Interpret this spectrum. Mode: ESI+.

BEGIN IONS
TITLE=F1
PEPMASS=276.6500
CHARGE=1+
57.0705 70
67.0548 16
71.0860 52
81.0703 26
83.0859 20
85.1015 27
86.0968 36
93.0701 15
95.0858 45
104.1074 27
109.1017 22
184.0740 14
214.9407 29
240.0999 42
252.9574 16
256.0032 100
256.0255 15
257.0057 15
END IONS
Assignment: By mass alone: 71.0860 C5H11+, 67.0548 C5H7+, 57.0705 C4H9+. RT 6.1 min.

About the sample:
Organism: Mus musculus
MS platform: Q Exactive
Study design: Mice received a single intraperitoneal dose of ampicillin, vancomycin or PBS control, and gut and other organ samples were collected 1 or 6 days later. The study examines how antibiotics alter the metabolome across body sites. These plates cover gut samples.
Sample metadata: method: reverse phase C18, positive ESI, Q Exactive; extract: methanol-water (1:1); material: duodenum
Study: ABX 3D Mouse Plates 1-16
Tags: 3DMouse
